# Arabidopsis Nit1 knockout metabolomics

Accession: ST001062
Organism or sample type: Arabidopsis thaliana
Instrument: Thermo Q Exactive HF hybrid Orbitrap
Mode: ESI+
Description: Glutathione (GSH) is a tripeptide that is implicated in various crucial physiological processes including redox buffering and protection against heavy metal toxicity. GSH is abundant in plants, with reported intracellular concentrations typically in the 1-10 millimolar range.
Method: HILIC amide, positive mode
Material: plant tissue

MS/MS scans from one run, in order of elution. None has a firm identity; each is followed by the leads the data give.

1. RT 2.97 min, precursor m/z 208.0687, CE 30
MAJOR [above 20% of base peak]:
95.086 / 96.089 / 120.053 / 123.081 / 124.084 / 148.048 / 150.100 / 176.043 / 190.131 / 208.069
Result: Ion formula C11H11O4+; adduct and structure open. The selected precursor is its M+1 isotope peak. The spectrum may be mixed.

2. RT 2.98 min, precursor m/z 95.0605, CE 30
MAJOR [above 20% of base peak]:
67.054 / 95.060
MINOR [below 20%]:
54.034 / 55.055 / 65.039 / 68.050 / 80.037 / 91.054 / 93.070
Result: Ion C5H7N2+, likely [M+H]+ of C5H6N2; structure open. The spectrum may be mixed.

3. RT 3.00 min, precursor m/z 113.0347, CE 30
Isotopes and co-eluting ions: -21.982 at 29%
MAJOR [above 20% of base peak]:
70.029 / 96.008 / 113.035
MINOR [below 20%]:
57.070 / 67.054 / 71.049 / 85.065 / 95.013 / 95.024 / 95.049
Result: Likely Uracil, O=c1cc[nH]c(=O)[nH]1 (C4H4N2O2, [M+H]+).
Assigned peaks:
- 70.029 C3H4NO+ (HNCO lost)
- 95.024 C4H3N2O+ (H2O lost)
- 96.008 C4H2NO2+ (NH3 lost)
- 113.035 precursor
Possible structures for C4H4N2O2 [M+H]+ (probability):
- Uracil, O=c1cc[nH]c(=O)[nH]1: 0.80
- not listed: 0.20

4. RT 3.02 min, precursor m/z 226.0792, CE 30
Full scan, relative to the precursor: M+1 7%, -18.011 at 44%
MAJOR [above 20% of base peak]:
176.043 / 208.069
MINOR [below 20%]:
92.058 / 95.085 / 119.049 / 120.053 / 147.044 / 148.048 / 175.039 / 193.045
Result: Ion formula C11H13O5+; adduct and structure open. The selected precursor is its M+1 isotope peak.

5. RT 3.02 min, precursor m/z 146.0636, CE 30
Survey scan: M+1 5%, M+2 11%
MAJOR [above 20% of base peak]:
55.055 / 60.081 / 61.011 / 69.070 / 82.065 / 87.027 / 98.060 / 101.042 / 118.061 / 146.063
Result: Ion formula C6H12NOS+; adduct and structure open.
Assigned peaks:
- 55.055 C4H7+ (C2H5NOS lost)
- 60.081 C3H10N+ (C3H2OS lost)
- 61.011 C2H5S+ (C4H7NO lost)
- 69.070 C5H9+ (CH3NOS lost)
- 82.065 C5H8N+ (CH4OS lost)
- 87.027 C4H7S+ (C2H5NO lost)
- 98.060 C5H8NO+ (CH4S lost)
- 101.042 C5H9S+ (CH3NO lost)
- 146.063 precursor

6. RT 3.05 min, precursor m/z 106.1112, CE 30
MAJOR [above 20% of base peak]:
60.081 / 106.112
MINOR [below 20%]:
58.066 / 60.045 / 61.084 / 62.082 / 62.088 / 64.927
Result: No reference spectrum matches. No confident formula. Small ions: 60.081 C3H10N+.

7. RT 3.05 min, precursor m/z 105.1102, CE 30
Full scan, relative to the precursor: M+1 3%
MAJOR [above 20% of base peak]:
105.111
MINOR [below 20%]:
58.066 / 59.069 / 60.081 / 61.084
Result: Ion formula C5H14NO+; adduct and structure open. The selected precursor is its M+1 isotope peak.

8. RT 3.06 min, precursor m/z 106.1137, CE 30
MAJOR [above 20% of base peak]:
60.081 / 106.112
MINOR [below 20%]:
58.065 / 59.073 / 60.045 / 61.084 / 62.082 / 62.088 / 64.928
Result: Likely Choline, C[N+](C)(C)CCO (C5H14NO, [M]+). The selected precursor is its M+2 isotope peak.

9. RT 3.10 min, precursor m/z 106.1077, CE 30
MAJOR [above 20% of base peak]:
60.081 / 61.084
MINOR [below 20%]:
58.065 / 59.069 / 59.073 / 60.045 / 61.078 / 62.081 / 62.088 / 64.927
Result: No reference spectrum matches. No confident formula. The spectrum may be mixed.

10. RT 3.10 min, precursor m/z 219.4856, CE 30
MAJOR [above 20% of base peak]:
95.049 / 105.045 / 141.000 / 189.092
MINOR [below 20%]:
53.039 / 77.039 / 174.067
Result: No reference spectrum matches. No confident formula.

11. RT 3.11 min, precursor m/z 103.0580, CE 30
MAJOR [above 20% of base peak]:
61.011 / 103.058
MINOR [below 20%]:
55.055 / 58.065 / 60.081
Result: Best ion formula, uncertain: C5H11S+. The spectrum may be mixed.
Assigned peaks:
- 55.055 C4H7+ (CH4S lost)
- 61.011 C2H5S+ (C3H6 lost)
- 103.058 precursor

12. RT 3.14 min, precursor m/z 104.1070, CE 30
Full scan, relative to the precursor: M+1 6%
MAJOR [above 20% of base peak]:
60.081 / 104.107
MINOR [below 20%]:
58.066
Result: [M]+ of C5H14NO: Choline, C[N+](C)(C)CCO.
Assigned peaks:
- 58.066 C3H8N+ dimethyliminium
- 60.081 C3H10N+ protonated trimethylamine
- 104.107 precursor
Possible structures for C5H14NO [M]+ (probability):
- Choline, C[N+](C)(C)CCO: 0.93
- not listed: 0.07

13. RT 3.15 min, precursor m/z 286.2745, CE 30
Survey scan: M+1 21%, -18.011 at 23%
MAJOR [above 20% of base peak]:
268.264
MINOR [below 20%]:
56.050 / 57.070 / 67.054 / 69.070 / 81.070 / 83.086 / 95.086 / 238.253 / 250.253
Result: Ion C17H36NO2+, likely [M+H]+ of C17H35NO2; structure open.
Assigned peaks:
- 56.050 C3H6N+
- 69.070 C5H9+
- 81.070 C6H9+
- 95.086 C7H11+ (C10H25NO2 lost)
- 238.253 C16H32N+ (CH4O2 lost)
- 250.253 C17H32N+ (2 H2O lost)
- 268.264 C17H34NO+ (H2O lost)

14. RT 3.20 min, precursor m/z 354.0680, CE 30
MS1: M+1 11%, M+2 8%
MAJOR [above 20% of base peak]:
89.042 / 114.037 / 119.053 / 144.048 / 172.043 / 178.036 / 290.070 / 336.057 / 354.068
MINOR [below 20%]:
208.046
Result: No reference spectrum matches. Candidate ion formulas, none certain: C12H20NO7S2+ (97% of fragment height). Top candidate: [M+H]+ of C12H19NO7S2. If C12H20NO7S2+: peaks explained: 336.057 C12H18NO6S2+, 290.070 C11H16NO6S+, 172.043 C7H10NO2S+, 144.048 C6H10NOS+, 119.053 C5H11OS+, 114.037 C5H8NS+, 89.042 C4H9S+. Neutral losses: H2O to 336.057, C6H8O6 to 178.036.

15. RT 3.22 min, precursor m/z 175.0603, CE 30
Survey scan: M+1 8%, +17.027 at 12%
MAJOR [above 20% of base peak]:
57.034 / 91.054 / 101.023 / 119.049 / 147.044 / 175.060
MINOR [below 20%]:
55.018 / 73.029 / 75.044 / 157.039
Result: Ion formula C7H11O5+; adduct and structure open.

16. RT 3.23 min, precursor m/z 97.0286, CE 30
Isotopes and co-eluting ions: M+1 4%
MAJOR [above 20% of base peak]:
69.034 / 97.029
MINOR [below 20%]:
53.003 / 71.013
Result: Ion C5H5O2+, likely [M+H]+ of C5H4O2; structure open.
Assigned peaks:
- 53.003 C3HO+ (C2H4O lost)
- 69.034 C4H5O+ (CO lost)
- 71.013 C3H3O2+ (C2H2 lost)
- 97.029 precursor
Possible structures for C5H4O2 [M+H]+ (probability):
- 4-Pyrone, O=c1ccocc1: 0.07
- 2,5-dioxabicyclo[4.1.0]hepta-1(6),3-diene, C1=COC2=C(C2)O1: 0.05
- not listed: 0.88

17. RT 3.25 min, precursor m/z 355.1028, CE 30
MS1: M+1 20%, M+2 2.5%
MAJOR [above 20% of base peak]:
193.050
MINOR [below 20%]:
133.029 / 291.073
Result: Likely Scopolin, COc1cc2ccc(=O)oc2cc1OC1OC(CO)C(O)C(O)C1O or a close isomer (C16H18O9, [M+H]+).
Assigned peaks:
- 193.050 C10H9O4+ (C6H10O5 lost)
Possible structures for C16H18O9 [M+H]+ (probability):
- Scopolin, COc1cc2ccc(=O)oc2cc1OC1OC(CO)C(O)C(O)C1O: 0.30
- Magnolioside, COc1cc2oc(=O)ccc2cc1OC1OC(CO)C(O)C(O)C1O: 0.03
- not listed: 0.67

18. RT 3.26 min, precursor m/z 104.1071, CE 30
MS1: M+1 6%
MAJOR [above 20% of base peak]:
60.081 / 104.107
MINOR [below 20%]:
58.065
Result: [M]+ of C5H14NO: Choline, C[N+](C)(C)CCO.
Assigned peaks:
- 58.065 C3H8N+ dimethyliminium
- 60.081 C3H10N+ protonated trimethylamine
- 104.107 precursor
Possible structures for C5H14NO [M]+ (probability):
- Choline, C[N+](C)(C)CCO: 0.93
- not listed: 0.07

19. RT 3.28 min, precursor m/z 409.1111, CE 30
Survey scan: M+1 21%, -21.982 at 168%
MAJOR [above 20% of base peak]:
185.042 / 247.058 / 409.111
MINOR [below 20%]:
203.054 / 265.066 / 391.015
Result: Tentatively Sinapoylhexoside, COc1cc(C=CC(=O)OC2OC(CO)C(O)C(O)C2O)cc(OC)c1O or a related isomer (C17H22O10, [M+Na]+).
Assigned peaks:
- 185.042 C6H10NaO5+
- 247.058 C11H12NaO5+ (C6H10O5 lost)
- 409.111 precursor
Possible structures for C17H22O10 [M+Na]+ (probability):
- Sinapoylhexoside, COc1cc(C=CC(=O)OC2OC(CO)C(O)C(O)C2O)cc(OC)c1O: 0.13
- Sinapic acid O-glucoside, COc1cc(C=CC(=O)O)cc(OC)c1OC1OC(CO)C(O)C(O)C1O: 0.07
- not listed: 0.80

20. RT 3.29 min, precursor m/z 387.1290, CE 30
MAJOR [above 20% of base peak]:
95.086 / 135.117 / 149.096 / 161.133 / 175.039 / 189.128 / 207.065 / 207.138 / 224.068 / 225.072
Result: Tentatively Sinapoylhexoside, COc1cc(C=CC(=O)OC2OC(CO)C(O)C(O)C2O)cc(OC)c1O or a related isomer (C17H22O10, [M+H]+). The spectrum may be mixed.
Assigned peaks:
- 95.086 C7H11+
- 135.117 C10H15+
- 149.096 C10H13O+
- 161.133 C12H17+
- 175.039 C10H7O3+
- 189.128 C13H17O+ (C4H6O9 lost)
- 207.065 C11H11O4+ (C6H12O6 lost)
- 207.138 C13H19O2+ (C4H4O8 lost)
- 224.068 C11H12O5+•

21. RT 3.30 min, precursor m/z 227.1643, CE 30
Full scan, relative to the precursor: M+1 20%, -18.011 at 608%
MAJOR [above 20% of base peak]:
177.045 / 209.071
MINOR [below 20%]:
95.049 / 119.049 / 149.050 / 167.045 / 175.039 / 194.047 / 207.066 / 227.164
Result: Ion formula C13H23O3+; adduct and structure open. This ion alone may not settle the call. Much of the strong signal is not assigned to this ion.

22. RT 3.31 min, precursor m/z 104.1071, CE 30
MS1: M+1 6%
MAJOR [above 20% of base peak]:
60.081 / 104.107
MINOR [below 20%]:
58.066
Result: [M]+ of C5H14NO: Choline, C[N+](C)(C)CCO.
Assigned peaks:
- 58.066 C3H8N+ dimethyliminium
- 60.081 C3H10N+ protonated trimethylamine
- 104.107 precursor
Possible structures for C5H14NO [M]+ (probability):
- Choline, C[N+](C)(C)CCO: 0.93
- not listed: 0.07

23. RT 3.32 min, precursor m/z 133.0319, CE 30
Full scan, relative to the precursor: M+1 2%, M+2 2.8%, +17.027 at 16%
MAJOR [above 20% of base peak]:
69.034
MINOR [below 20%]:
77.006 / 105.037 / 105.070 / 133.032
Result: Best ion formula, uncertain: C5H9O2S+.
Assigned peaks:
- 69.034 C4H5O+ (CH4OS lost)
- 105.037 C4H9OS+ (CO lost)
- 133.032 precursor
Possible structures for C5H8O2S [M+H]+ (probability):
- methylsulfanyl 2-methylprop-2-enoate, C=C(C)C(=O)OSC: 0.37
- not listed: 0.63

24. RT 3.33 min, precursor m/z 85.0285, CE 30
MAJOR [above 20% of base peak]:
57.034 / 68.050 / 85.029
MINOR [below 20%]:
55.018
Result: Ion formula C4H5O2+; adduct and structure open. A better scan would help confirm this. The spectrum may be mixed.

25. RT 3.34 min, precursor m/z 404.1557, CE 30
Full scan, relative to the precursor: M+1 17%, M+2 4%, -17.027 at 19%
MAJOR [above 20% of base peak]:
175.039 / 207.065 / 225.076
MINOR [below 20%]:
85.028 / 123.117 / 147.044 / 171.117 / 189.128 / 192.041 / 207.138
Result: Tentatively Sinapic acid O-glucoside, COc1cc(C=CC(=O)O)cc(OC)c1OC1OC(CO)C(O)C(O)C1O or a related isomer (C17H22O10, [M+NH4]+).
Assigned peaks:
- 85.028 C4H5O2+
- 175.039 C10H7O3+
- 207.065 C11H11O4+ (C6H15NO6 lost)
- 207.138 C13H19O2+ (C4H7NO8 lost)
- 225.076 C11H13O5+ (C6H13NO5 lost)
Possible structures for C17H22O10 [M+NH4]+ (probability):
- Sinapic acid O-glucoside, COc1cc(C=CC(=O)O)cc(OC)c1OC1OC(CO)C(O)C(O)C1O: 0.38
- Sinapoylhexoside, COc1cc(C=CC(=O)OC2OC(CO)C(O)C(O)C2O)cc(OC)c1O: 0.38
- not listed: 0.24

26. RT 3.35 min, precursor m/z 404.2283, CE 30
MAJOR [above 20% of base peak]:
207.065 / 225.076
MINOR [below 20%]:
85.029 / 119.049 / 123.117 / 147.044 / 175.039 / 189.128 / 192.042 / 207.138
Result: Ion C19H34NO8+, likely [M+NH4]+ of C19H30O8; structure open. The spectrum may be mixed.
Assigned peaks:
- 85.029 C4H5O2+
- 123.117 C9H15+
- 175.039 C10H7O3+
- 189.128 C13H17O+
- 207.065 C11H11O4+ (C8H23NO4 lost)
- 207.138 C13H19O2+ (C6H15NO6 lost)

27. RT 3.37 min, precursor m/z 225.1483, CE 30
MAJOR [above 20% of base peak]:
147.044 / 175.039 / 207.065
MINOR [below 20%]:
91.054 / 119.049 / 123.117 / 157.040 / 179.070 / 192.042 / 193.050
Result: Ion formula C13H21O3+; adduct and structure open. A better scan would help confirm this. Much of the strong signal is not assigned to this ion. The spectrum may be mixed.

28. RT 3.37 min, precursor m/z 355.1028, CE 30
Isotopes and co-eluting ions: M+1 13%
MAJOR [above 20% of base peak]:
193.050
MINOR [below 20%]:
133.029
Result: Likely Scopolin, COc1cc2ccc(=O)oc2cc1OC1OC(CO)C(O)C(O)C1O or a close isomer (C16H18O9, [M+H]+). Class: Coumarins and derivatives.
Assigned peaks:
- 193.050 C10H9O4+ (C6H10O5 lost)
Possible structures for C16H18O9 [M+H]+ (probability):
- Scopolin, COc1cc2ccc(=O)oc2cc1OC1OC(CO)C(O)C(O)C1O: 0.70
- Magnolioside, COc1cc2oc(=O)ccc2cc1OC1OC(CO)C(O)C(O)C1O: 0.04
- not listed: 0.26

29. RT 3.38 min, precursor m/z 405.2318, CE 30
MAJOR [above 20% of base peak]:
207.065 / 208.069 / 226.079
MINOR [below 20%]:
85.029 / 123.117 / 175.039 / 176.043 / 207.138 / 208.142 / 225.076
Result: Ion formula C19H34NO8+; adduct and structure open. The selected precursor is its M+1 isotope peak. The spectrum may be mixed.

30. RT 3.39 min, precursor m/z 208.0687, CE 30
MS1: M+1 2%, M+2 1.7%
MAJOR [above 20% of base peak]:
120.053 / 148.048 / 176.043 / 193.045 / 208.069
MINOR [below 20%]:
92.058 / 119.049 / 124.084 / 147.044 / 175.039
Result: Ion formula C11H11O4+; adduct and structure open. The selected precursor is its M+1 isotope peak.

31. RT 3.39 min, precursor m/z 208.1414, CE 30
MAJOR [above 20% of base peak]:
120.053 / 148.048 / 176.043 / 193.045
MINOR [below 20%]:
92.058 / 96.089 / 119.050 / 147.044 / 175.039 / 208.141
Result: Ion formula C13H19O2+; adduct and structure open. The selected precursor is its M+1 isotope peak. The spectrum may be mixed.

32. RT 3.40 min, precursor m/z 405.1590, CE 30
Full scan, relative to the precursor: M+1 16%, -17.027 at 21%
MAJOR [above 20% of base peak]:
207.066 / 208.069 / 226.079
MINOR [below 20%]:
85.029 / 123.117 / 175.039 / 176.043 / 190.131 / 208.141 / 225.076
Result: Ion formula C17H26NO10+; adduct and structure open. The selected precursor is its M+1 isotope peak.

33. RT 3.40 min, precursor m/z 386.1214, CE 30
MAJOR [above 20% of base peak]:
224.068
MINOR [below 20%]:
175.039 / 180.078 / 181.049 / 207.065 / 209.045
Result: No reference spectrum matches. Candidate ion formulas, none certain: C13H25NO10P+ (100% of fragment height); C18H21NNaO7+ (100% of fragment height). Top candidate: [M+H]+ of C13H24NO10P. If C13H25NO10P+: assigned ions: 224.068 C7H15NO5P+, 209.045 C10H9O5+, 207.065 C11H11O4+. Neutral losses: C6H10O5 to 224.068.

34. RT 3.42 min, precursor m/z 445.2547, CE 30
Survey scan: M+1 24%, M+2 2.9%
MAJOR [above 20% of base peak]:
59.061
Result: Best ion formula, uncertain: C21H37N2O8+. This ion alone may not settle the call.
Assigned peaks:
- 59.061 C2H7N2+
